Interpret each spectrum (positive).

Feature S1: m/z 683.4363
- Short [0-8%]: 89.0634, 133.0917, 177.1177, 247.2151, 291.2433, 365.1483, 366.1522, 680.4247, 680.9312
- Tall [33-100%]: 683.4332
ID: Ion formula probably C35H64NaO11+. This scan alone may not settle the call. Elutes at 7.0 min.

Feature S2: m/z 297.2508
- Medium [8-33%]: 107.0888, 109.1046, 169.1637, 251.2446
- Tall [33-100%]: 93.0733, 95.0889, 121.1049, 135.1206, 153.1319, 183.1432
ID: Losses from the precursor: CH2O2 to 251.2446. No confident formula. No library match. Elutes at 7.1 min.

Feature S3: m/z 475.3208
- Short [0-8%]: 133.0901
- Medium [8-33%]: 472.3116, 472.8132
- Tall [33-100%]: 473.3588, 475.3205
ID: Ion formula probably C27H43N2O5+. The call may need more than this one scan. Much of the strong signal is not assigned to this ion. Elutes at 7.2 min.

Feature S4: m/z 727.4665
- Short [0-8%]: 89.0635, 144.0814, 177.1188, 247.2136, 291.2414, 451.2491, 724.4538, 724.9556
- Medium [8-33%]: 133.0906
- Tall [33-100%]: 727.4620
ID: Ion formula probably C37H68NaO12+. Another ion of the same compound would help confirm this. Elutes at 7.0 min.

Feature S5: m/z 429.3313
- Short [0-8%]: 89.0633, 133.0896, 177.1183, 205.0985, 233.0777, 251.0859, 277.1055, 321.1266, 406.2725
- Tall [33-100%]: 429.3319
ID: Ion formula probably C23H45N2O5+. Another ion of the same compound would help confirm this. Elutes at 7.4 min.

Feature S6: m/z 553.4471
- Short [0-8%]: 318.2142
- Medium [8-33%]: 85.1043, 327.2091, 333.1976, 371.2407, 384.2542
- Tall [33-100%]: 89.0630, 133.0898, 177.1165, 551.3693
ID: Ion formula probably C28H61N2O8+. Another ion of the same compound would help confirm this. (p = 0.72). Elutes at 7.2 min.

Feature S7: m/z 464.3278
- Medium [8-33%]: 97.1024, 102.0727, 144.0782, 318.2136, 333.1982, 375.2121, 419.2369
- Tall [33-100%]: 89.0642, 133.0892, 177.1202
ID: Fragments with one fitting formula: 97.1024 C7H13+. No confident formula. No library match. Elutes at 7.2 min.

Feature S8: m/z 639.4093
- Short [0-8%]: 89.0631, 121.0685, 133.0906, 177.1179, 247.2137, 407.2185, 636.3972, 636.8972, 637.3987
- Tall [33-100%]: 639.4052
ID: Ion formula probably C33H60NaO10+. This scan alone may not settle the call. Elutes at 7.0 min.

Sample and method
Sample origin: Homo sapiens
Instrument: maXis
Preparation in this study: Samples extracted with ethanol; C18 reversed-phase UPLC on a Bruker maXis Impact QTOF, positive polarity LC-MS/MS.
Material: skin swab
Method: C18 RP-UPLC maXis Impact positive mode
Clinical group: healthy late preterm infant
Keywords: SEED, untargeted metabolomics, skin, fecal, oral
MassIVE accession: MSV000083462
